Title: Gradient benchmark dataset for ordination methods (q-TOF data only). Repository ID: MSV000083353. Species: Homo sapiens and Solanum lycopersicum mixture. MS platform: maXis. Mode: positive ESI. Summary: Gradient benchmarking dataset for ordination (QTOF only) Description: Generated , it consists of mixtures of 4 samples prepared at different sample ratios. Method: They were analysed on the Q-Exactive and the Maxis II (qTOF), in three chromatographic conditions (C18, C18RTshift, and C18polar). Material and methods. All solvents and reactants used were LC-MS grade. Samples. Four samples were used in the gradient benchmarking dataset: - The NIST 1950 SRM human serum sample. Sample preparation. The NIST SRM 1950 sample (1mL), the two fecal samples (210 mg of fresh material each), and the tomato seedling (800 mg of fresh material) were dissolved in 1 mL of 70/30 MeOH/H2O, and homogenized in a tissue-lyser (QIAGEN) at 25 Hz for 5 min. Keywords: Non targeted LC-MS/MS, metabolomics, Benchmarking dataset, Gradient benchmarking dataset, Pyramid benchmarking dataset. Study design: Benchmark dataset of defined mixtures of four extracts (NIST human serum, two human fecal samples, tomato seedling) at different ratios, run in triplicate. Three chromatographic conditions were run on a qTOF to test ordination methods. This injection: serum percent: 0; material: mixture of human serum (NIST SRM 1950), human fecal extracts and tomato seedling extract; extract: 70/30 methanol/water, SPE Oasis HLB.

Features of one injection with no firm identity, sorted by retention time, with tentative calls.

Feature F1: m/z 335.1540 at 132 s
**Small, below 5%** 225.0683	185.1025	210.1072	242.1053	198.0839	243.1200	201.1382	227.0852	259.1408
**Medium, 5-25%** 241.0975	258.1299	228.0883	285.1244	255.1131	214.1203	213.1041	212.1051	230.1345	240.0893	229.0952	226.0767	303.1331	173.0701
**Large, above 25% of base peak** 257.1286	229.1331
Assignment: Likely calcium adduct ion: CaC15H25N3O3+.

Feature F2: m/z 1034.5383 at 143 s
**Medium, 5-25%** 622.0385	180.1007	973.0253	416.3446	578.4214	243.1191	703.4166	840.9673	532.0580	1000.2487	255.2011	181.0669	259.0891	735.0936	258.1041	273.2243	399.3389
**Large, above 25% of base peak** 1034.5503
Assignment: Ion formula probably C50H82NO21+. The selected precursor is its M+2 isotope peak.

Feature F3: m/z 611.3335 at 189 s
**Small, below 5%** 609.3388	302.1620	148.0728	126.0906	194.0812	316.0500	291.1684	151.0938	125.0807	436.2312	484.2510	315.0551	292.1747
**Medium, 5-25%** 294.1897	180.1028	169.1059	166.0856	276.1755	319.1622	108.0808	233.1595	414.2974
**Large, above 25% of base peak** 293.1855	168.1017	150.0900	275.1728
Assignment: Ion formula probably C31H51N2O8S+. Another ion of the same compound would help confirm this.
Assigned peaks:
- 414.2974 C26H40NO3+
- 293.1855 C16H25N2O3+
- 233.1595 C12H25O2S+
- 194.0812 C10H12NO3+
- 180.1028 C10H14NO2+
- 168.1017 C9H14NO2+
- 166.0856 C9H12NO2+
- 150.0900 C9H12NO+
- 126.0906 C7H12NO+
- 108.0808 C7H10N+

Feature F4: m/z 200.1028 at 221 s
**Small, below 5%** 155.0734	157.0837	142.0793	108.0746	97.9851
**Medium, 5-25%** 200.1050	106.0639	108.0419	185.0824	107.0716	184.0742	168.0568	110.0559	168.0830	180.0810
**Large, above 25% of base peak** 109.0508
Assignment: Ion formula probably C8H14N3O3+. This scan alone may not settle the call.
Assigned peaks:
- 200.1050 precursor
- 107.0716 C4H11O3+ loss of C4H3N3
- 106.0639 C7H8N+ loss of CH6N2O3

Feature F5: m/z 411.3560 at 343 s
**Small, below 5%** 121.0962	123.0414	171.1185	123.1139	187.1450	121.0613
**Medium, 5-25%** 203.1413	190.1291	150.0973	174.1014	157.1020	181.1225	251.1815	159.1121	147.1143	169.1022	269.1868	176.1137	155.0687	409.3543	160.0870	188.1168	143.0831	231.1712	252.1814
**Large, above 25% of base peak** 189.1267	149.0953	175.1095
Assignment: A weak lead: FA 18:1 amide of lysine, C24H46N2O3, [M+H]+. This scan alone may not settle the call.
Assigned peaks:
- 269.1868 C14H25N2O3+
- 231.1712 C11H23N2O3+
- 189.1267 C13H17O+
- 181.1225 C11H17O2+
- 171.1185 C13H15+
- 169.1022 C13H13+
- 159.1121 C7H15N2O2+
- 157.1020 C12H13+
- 155.0687 C8H11O3+
- 149.0953 C10H13O+
- 147.1143 C6H15N2O2+
- 143.0831 C6H11N2O2+
- 121.0962 C4H13N2O2+

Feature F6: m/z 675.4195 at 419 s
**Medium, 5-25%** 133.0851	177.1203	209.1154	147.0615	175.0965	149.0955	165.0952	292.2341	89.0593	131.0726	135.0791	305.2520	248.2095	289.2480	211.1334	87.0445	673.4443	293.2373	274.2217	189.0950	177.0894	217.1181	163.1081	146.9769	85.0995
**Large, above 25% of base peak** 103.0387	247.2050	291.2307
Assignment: Ion formula probably C37H59N2O9+.
Assigned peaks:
- 289.2480 C15H33N2O3+
- 247.2050 C17H27O+
- 217.1181 C9H17N2O4+
- 211.1334 C12H19O3+
- 177.0894 C11H13O2+
- 175.0965 C8H15O4+
- 163.1081 C6H15N2O3+
- 149.0955 C10H13O+
- 135.0791 C9H11O+
- 103.0387 C4H7O3+
- 87.0445 C4H7O2+
- 85.0995 C6H13+

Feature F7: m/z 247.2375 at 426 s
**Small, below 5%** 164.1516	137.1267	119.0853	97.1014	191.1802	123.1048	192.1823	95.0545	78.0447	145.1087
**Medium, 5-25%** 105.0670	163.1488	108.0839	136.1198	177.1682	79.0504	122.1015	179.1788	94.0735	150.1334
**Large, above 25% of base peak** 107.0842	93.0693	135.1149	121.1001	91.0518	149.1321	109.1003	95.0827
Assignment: Ion formula probably C16H32Na+.

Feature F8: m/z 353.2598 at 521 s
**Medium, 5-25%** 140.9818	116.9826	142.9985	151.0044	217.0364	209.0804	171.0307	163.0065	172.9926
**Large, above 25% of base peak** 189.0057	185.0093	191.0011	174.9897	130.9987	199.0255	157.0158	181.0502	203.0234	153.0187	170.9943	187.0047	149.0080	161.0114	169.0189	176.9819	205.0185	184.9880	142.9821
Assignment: Ion formula probably C23H38K+. Another ion of the same compound would help confirm this. Much of the strong signal is not assigned to this ion.

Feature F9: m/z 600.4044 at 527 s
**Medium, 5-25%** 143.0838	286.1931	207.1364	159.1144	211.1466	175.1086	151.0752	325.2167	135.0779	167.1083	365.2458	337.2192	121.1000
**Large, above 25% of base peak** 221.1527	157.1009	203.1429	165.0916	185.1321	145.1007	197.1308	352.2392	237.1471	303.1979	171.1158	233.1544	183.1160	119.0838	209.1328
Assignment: A weak lead: LPC 24:4, C32H58NO7P, [M+H]+. This scan alone may not settle the call.
Assigned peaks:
- 365.2458 C18H38O5P+
- 237.1471 C14H21O3+
- 233.1544 C15H21O2+
- 221.1527 C14H21O2+
- 209.1328 C16H17+
- 207.1364 C13H19O2+
- 203.1429 C14H19O+
- 185.1321 C14H17+
- 171.1158 C13H15+
- 167.1083 C10H15O2+
- 165.0916 C10H13O2+
- 157.1009 C12H13+
- 151.0752 C9H11O2+
- 145.1007 C11H13+
- 143.0838 C11H11+
- 121.1000 C9H13+
- 119.0838 C9H11+

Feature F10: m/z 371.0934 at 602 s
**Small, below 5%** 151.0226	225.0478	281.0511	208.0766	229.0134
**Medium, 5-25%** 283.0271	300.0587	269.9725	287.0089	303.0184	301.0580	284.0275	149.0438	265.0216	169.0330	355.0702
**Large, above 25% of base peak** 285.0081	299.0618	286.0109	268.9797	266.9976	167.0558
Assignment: Reads as siloxane background ion.

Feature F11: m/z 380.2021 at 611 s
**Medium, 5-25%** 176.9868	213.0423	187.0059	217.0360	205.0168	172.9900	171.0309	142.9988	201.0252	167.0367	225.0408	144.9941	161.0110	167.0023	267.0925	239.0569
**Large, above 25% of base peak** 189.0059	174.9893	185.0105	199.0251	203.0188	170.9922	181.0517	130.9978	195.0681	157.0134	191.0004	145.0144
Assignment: Reads as metal adduct ion.

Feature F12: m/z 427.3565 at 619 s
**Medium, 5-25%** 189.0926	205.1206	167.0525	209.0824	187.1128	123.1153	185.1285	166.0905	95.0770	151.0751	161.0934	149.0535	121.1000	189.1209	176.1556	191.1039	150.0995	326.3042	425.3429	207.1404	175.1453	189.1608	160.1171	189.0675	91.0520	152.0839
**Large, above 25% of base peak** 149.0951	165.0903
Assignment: Ion formula probably C29H47O2+.
Assigned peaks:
- 205.1206 C13H17O2+
- 189.0926 C12H13O2+
- 187.1128 C13H15O+
- 165.0903 C10H13O2+
- 151.0751 C9H11O2+
- 149.0951 C10H13O+
- 123.1153 C9H15+
- 121.1000 C9H13+

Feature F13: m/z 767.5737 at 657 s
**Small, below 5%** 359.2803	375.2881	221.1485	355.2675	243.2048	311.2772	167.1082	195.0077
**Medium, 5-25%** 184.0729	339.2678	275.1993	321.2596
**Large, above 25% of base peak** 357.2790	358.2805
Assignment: [M+H]+ of C48H78O7; a weak lead is CC(CCC(=O)OC1CCC2(C)C(CCC3C2CC(O)C2(C)C(C(C)CCC(=O)O)CCC32)C1)C1CCC2C3CCC4CC(O)CCC4(C)C3CC(O)C12C or something close to it. Class: Steroids and steroid derivatives.
Chance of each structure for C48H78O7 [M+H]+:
- CC(CCC(=O)OC1CCC2(C)C(C1)CC(O)C1C2CCC2(C)C(C(C)CCC(=O)O)CCC12)C1CCC2C3C(O)CC4CC(O)CCC4(C)C3CCC12C: 12%
- CC(CCC(=O)OC1CCC2(C)C(CCC3C2CC(O)C2(C)C(C(C)CCC(=O)O)CCC32)C1)C1CCC2C3CCC4CC(O)CCC4(C)C3CC(O)C12C: 8%
- CC(CCC(=O)O)C1CCC2C3C(O)CC4CC(OC(=O)CCC(C)C5CCC6C7CCC8CC(O)CCC8(C)C7CC(O)C56C)CCC4(C)C3CCC12C: 3%
- CC(CCC(=O)OC1CCC2(C)C(C1)CC(O)C1C2CCC2(C)C(C(C)CCC(=O)O)CCC12)C1CCC2C3CC(O)C4CC(O)CCC4(C)C3CCC12C: 3%
- CC(CCC(=O)OC1CC2CC(O)CCC2(C)C2CCC3(C)C(C(C)CCC(=O)O)CCC3C12)C1CCC2C3C(O)CC4CC(O)CCC4(C)C3CCC12C: 3%
- other: 71%
Assigned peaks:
- 375.2881 C24H39O3+
- 359.2803 C20H39O5+
- 357.2790 C24H37O2+
- 339.2678 C24H35O+
- 275.1993 C18H27O2+

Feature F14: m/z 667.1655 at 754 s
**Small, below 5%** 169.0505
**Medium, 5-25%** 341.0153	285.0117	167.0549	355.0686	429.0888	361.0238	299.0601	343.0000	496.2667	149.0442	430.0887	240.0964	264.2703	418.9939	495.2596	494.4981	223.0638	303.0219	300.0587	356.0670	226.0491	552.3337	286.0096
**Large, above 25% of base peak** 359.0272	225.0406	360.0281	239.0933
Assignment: Reads as siloxane background ion.

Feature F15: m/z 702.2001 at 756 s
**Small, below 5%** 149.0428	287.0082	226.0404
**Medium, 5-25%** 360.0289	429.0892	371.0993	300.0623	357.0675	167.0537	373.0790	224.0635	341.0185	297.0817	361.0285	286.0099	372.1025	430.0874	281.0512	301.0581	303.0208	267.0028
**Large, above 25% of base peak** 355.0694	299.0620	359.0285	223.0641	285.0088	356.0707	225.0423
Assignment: Reads as siloxane background ion.

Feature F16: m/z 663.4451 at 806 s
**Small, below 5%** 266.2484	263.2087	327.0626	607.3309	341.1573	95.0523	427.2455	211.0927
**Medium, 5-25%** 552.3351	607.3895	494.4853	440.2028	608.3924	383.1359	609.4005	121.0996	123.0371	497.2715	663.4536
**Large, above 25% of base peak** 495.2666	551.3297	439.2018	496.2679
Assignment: Likely Tris(2,4-di-tert-butylphenyl)phosphate, CC(C)(C)c1ccc(OP(=O)(Oc2ccc(C(C)(C)C)cc2C(C)(C)C)Oc2ccc(C(C)(C)C)cc2C(C)(C)C)c(C(C)(C)C)c1 (C42H63O4P, [M+H]+). Class: Organic phosphoric acids and derivatives.
Chance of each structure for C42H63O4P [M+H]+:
- Tris(2,4-di-tert-butylphenyl)phosphate, CC(C)(C)c1ccc(OP(=O)(Oc2ccc(C(C)(C)C)cc2C(C)(C)C)Oc2ccc(C(C)(C)C)cc2C(C)(C)C)c(C(C)(C)C)c1: 83%
- other: 17%
Assigned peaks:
- 663.4536 precursor
- 609.4005 C38H58O4P+ loss of C4H6
- 607.3895 C38H56O4P+ loss of C4H8
- 551.3297 C34H48O4P+
- 495.2666 C30H40O4P+
- 439.2018 C26H32O4P+
- 383.1359 C22H24O4P+
- 121.0996 C9H13+

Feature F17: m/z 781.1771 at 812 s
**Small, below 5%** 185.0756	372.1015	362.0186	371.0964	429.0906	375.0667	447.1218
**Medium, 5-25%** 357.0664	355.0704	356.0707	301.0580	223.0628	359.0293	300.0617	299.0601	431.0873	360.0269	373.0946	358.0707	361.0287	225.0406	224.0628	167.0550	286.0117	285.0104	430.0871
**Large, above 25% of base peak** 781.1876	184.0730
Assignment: Reads as siloxane background ion. This scan alone may not settle the call.

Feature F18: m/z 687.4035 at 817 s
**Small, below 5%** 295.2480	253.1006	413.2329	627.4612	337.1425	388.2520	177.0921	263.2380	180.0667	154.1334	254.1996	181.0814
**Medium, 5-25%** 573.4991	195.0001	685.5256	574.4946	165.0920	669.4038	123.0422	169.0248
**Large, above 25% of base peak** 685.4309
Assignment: Ion formula probably C44H56NaO5+. Another ion of the same compound would help confirm this.

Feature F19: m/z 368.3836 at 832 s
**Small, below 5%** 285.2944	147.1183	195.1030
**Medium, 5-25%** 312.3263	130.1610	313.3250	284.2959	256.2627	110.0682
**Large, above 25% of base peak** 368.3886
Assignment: Ion formula probably C24H50NO+.
